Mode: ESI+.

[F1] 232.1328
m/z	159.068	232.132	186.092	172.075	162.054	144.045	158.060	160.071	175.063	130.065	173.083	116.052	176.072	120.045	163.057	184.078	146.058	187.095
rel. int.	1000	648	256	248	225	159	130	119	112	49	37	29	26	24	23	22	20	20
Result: Tentatively 1-hydroxy-2-pentylquinolin-4-one, CCCCCc1cc(=O)c2ccccc2n1O (C14H17NO2, [M+H]+). Class: Quinolines and derivatives. Confidence 0.59. It comes off at 262 s.
Structure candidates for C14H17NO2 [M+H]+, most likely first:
  1-hydroxy-2-pentylquinolin-4-one, CCCCCc1cc(=O)c2ccccc2n1O (0.59)
  not listed (0.41)
Assigned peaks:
  130.065 = C9H8N+
  144.045 = C9H6NO+ loss of C5H12O
  158.060 = C10H8NO+ loss of C4H10O
  159.068 = C10H9NO+•
  162.054 = C9H8NO2+ loss of C5H10
  172.075 = C11H10NO+ loss of C3H8O
  175.063 = C10H9NO2+•
  186.092 = C12H12NO+ loss of C2H6O
  232.132 = C14H18NO2+ (precursor)

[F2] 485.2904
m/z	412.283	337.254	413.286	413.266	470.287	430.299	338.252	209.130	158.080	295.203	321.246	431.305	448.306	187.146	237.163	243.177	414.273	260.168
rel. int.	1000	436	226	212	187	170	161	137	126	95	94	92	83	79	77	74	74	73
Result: No formula scored well. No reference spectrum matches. It comes off at 284 s.

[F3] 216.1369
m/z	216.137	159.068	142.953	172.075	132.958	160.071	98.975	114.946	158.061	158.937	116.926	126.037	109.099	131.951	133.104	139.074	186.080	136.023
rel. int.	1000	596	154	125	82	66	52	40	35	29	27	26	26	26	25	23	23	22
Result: The ion is C14H18NO+. A better scan would help confirm this. It comes off at 253 s.

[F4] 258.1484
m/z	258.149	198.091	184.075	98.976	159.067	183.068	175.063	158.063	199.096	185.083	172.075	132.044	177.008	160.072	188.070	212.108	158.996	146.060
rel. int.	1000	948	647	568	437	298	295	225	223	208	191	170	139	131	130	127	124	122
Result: Precursor loses C2H6O to 212.108. No formula scored well. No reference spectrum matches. It comes off at 304 s.

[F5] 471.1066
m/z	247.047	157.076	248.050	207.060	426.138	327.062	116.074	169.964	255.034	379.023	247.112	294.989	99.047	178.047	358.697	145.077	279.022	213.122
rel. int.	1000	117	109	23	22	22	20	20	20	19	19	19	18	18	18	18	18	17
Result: Tentative composition C26H16N4NaO4+. Confidence 0.55. It comes off at 266 s.
Assigned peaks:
  157.076 = C10H9N2+

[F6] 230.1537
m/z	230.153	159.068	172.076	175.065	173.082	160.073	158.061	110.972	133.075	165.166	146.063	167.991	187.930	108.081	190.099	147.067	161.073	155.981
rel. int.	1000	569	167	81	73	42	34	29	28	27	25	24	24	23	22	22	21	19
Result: Ion C15H20NO+, likely [M+H]+ of C15H19NO; structure open. A better scan would help confirm this. Confidence 0.90. It comes off at 291 s.
Structure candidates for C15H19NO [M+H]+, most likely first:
  2-hexyl-1H-quinolin-4-one, CCCCCCc1cc(=O)c2ccccc2[nH]1 (in silico) (0.12)
  not listed (0.88)
Assigned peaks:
  108.081 = C7H10N+
  159.068 = C10H9NO+•
  172.076 = C11H10NO+ loss of C4H10
  173.082 = C11H11NO+•
  230.153 = C15H20NO+ (precursor)

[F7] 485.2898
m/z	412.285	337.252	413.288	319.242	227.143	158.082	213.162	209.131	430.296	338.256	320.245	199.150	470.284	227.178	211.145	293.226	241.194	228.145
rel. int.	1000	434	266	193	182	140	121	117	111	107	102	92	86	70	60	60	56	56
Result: Fragments with one fitting formula: 158.082 C7H12NO3+. No formula scored well. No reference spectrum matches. It comes off at 282 s.

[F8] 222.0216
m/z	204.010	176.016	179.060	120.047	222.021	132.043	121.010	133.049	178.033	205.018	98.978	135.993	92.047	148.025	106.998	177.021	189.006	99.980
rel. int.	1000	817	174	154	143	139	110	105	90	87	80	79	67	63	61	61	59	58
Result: Ion C10H8NO3S+, likely [M+H]+ of C10H7NO3S; structure open. A better scan would help confirm this. Confidence 0.93. It comes off at 246 s.
Assigned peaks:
  121.010 = C7H5S+
  176.016 = C9H6NOS+ loss of CH2O2
  204.010 = C10H6NO2S+ loss of H2O
  222.021 = C10H8NO3S+ (precursor)

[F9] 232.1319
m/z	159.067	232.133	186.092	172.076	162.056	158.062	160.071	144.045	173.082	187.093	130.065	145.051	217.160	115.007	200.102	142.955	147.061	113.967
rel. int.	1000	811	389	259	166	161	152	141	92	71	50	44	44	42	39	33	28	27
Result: Tentatively 1-hydroxy-2-pentylquinolin-4-one, CCCCCc1cc(=O)c2ccccc2n1O (C14H17NO2, [M+H]+). Class: Quinolines and derivatives. Confidence 0.58. It comes off at 261 s.
Structure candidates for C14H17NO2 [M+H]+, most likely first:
  1-hydroxy-2-pentylquinolin-4-one, CCCCCc1cc(=O)c2ccccc2n1O (0.58)
  not listed (0.42)
Assigned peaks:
  130.065 = C9H8N+
  144.045 = C9H6NO+ loss of C5H12O
  159.067 = C10H9NO+•
  172.076 = C11H10NO+ loss of C3H8O
  186.092 = C12H12NO+ loss of C2H6O
  232.133 = C14H18NO2+ (precursor)

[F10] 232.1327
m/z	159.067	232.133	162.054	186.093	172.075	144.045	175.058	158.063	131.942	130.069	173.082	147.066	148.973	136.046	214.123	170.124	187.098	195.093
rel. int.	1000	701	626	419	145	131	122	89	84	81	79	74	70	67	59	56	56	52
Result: Ion C14H18NO2+, likely [M+H]+ of C14H17NO2; structure open. Class: Quinolines and derivatives. A better scan would help confirm this. Confidence 0.93. It comes off at 259 s.
Structure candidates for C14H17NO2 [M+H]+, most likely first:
  1-hydroxy-2-pentylquinolin-4-one, CCCCCc1cc(=O)c2ccccc2n1O (0.45)
  not listed (0.55)
Assigned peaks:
  159.067 = C10H9NO+•
  162.054 = C9H8NO2+ loss of C5H10
  172.075 = C11H10NO+ loss of C3H8O
  214.123 = C14H16NO+ loss of H2O
  232.133 = C14H18NO2+ (precursor)

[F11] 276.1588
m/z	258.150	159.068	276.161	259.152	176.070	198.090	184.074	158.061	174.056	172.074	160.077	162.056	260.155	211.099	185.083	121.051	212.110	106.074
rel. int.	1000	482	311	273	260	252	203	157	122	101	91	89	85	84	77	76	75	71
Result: The ion is C16H22NO3+. A better scan would help confirm this. Confidence 0.95. It comes off at 263 s.
Assigned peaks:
  159.068 = C10H9NO+•
  176.070 = C10H10NO2+
  258.150 = C16H20NO2+ loss of H2O
  276.161 = C16H22NO3+ (precursor)

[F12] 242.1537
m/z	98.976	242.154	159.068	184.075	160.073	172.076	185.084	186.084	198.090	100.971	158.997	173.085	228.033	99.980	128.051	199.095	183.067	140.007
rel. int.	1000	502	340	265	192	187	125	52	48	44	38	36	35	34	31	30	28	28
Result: The ion is C16H20NO+. It comes off at 306 s.

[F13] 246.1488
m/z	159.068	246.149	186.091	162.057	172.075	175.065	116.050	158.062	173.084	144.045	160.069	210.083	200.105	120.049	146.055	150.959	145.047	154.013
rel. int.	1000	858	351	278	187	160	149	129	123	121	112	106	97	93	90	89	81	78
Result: Ion C15H20NO2+, likely [M+H]+ of C15H19NO2; structure open. A better scan would help confirm this. Confidence 0.91. It comes off at 289 s.
Structure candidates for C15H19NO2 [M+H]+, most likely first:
  2-hexyl-1-hydroxyquinolin-4-one, CCCCCCc1cc(=O)c2ccccc2n1O (0.38)
  not listed (0.62)
Assigned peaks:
  116.050 = C8H6N+
  144.045 = C9H6NO+
  159.068 = C10H9NO+•
  172.075 = C11H10NO+ loss of C4H10O
  173.084 = C11H11NO+•
  186.091 = C12H12NO+ loss of C3H8O
  246.149 = C15H20NO2+ (precursor)

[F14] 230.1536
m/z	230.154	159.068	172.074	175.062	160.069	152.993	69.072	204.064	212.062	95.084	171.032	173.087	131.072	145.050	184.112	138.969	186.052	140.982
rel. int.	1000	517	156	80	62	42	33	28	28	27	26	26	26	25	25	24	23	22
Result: Ion C15H20NO+, likely [M+H]+ of C15H19NO; structure open. A better scan would help confirm this. Confidence 0.90. It comes off at 290 s.
Structure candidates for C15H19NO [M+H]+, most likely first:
  2-hexyl-1H-quinolin-4-one, CCCCCCc1cc(=O)c2ccccc2[nH]1 (in silico) (0.12)
  not listed (0.88)
Assigned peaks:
  95.084 = C7H11+
  159.068 = C10H9NO+•
  184.112 = C13H14N+ loss of C2H6O
  230.154 = C15H20NO+ (precursor)

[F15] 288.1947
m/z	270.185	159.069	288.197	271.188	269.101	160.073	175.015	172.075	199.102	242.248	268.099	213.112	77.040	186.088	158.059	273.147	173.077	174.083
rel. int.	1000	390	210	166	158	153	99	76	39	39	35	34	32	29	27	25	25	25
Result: Tentative composition C18H26NO2+. A better scan would help confirm this. Confidence 0.87. It comes off at 301 s.
Assigned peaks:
  172.075 = C11H10NO+
  270.185 = C18H24NO+ loss of H2O
  288.197 = C18H26NO2+ (precursor)

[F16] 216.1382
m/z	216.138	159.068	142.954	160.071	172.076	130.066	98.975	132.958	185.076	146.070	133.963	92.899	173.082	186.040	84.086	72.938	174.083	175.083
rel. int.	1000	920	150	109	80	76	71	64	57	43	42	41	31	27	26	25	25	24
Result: Ion C14H18NO+, likely [M+H]+ of C14H17NO; structure open. A better scan would help confirm this. Confidence 0.91. It comes off at 255 s.
Structure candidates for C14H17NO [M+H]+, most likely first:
  Pseudane V, CCCCCc1cc(=O)c2ccccc2[nH]1 (0.40)
  2-isopentylquinoline-4-one, CC(C)CCc1cc(=O)c2ccccc2[nH]1 (0.07)
  not listed (0.53)
Assigned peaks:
  159.068 = C10H9NO+•
  216.138 = C14H18NO+ (precursor)

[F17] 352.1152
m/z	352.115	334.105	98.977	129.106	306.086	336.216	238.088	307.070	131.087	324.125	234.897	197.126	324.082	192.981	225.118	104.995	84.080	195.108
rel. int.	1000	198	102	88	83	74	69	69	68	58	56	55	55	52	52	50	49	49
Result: The ion is C18H19NNaO5+. A better scan would help confirm this. It comes off at 268 s.

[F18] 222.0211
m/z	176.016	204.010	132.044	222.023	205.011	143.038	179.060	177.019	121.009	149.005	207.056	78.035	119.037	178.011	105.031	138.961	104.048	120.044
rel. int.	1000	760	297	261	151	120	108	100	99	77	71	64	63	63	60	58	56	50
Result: Ion C10H8NO3S+, likely [M+H]+ of C10H7NO3S; structure open. A better scan would help confirm this. Confidence 0.77. It comes off at 253 s.
Structure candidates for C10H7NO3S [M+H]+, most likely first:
  Aeruginoic acid, O=C(O)c1csc(-c2ccccc2O)n1 (0.14)
  not listed (0.86)
Assigned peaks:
  120.044 = C7H6NO+
  121.009 = C7H5S+
  132.044 = C8H6NO+ loss of C2H2O2S
  149.005 = C8H5OS+ loss of C2H3NO2
  176.016 = C9H6NOS+ loss of CH2O2
  204.010 = C10H6NO2S+ loss of H2O
  222.023 = C10H8NO3S+ (precursor)

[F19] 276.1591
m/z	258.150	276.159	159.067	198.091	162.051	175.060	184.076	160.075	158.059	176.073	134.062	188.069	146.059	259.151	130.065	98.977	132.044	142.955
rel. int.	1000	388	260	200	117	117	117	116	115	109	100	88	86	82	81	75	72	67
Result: Ion C16H22NO3+, likely [M+H]+ of C16H21NO3; structure open. Class: Quinolines and derivatives. Confidence 0.89. It comes off at 262 s.
Assigned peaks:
  130.065 = C9H8N+
  132.044 = C8H6NO+
  146.059 = C9H8NO+
  158.059 = C10H8NO+
  159.067 = C10H9NO+•
  160.075 = C10H10NO+
  188.069 = C11H10NO2+ loss of C5H12O
  198.091 = C13H12NO+ loss of C3H10O2
  258.150 = C16H20NO2+ loss of H2O
  276.159 = C16H22NO3+ (precursor)

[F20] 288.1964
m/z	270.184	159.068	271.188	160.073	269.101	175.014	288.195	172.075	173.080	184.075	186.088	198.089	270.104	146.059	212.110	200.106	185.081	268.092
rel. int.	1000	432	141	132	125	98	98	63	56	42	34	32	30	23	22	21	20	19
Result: Tentative composition C18H26NO2+. A better scan would help confirm this. Confidence 0.79. It comes off at 302 s.
Assigned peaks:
  159.068 = C10H9NO+•
  172.075 = C11H10NO+
  270.184 = C18H24NO+ loss of H2O
  288.195 = C18H26NO2+ (precursor)

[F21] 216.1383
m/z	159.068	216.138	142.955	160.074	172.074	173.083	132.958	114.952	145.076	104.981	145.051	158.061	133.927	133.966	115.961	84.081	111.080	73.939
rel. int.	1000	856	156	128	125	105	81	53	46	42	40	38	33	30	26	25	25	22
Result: Tentatively Pseudane V, CCCCCc1cc(=O)c2ccccc2[nH]1 (C14H17NO, [M+H]+). Class: Quinolines and derivatives. A better scan would help confirm this. Confidence 0.55. It comes off at 256 s.
Structure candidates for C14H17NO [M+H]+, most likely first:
  Pseudane V, CCCCCc1cc(=O)c2ccccc2[nH]1 (0.55)
  2-isopentylquinoline-4-one, CC(C)CCc1cc(=O)c2ccccc2[nH]1 (0.07)
  not listed (0.38)
Assigned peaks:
  159.068 = C10H9NO+•
  173.083 = C11H11NO+•
  216.138 = C14H18NO+ (precursor)

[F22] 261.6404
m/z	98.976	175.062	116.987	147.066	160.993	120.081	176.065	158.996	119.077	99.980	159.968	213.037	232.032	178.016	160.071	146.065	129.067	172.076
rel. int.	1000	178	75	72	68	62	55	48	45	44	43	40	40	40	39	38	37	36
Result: Likely inorganic or metal-containing ion. Confidence 0.80. It comes off at 283 s.

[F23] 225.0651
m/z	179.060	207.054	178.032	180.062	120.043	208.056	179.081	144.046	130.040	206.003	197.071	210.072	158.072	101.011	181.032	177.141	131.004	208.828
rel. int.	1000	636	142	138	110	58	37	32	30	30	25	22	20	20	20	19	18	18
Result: [M+H]+ of C13H8N2O2, probably phenazine-1-carboxylic acid, O=C(O)c1cccc2nc3ccccc3nc12. A better scan would help confirm this. Confidence 0.87. It comes off at 248 s.
Structure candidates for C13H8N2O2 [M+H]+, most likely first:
  phenazine-1-carboxylic acid, O=C(O)c1cccc2nc3ccccc3nc12 (0.87)
  not listed (0.13)
Assigned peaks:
  179.060 = C12H7N2+ loss of CH2O2
  207.054 = C13H7N2O+ loss of H2O

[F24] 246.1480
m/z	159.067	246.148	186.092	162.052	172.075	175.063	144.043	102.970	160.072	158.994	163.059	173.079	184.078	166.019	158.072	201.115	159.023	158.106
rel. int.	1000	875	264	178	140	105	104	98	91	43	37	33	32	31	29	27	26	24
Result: Ion C15H20NO2+, likely [M+H]+ of C15H19NO2; structure open. Class: Quinolines and derivatives. A better scan would help confirm this. Confidence 0.93. It comes off at 291 s.
Structure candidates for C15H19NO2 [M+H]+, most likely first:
  2-hexyl-1-hydroxyquinolin-4-one, CCCCCCc1cc(=O)c2ccccc2n1O (0.42)
  not listed (0.58)
Assigned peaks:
  144.043 = C9H6NO+
  159.067 = C10H9NO+•
  172.075 = C11H10NO+ loss of C4H10O
  246.148 = C15H20NO2+ (precursor)

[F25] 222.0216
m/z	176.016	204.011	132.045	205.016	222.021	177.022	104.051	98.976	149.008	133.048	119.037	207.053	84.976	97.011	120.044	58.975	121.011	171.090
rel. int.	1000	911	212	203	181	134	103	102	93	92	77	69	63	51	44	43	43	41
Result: Ion C10H8NO3S+, likely [M+H]+ of C10H7NO3S; structure open. Class: Azoles. A better scan would help confirm this. Confidence 0.93. It comes off at 251 s.
Assigned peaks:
  98.976 = C3HNOS+•
  120.044 = C7H6NO+
  121.011 = C7H5S+
  176.016 = C9H6NOS+ loss of CH2O2
  204.011 = C10H6NO2S+ loss of H2O
  222.021 = C10H8NO3S+ (precursor)

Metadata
Species: Pseudomonas aeruginosa
Mass spectrometer: impact
Sample: strain: PAO1; setting: static 24-well plate, 37 C; medium: LB; time: 72 h
Study: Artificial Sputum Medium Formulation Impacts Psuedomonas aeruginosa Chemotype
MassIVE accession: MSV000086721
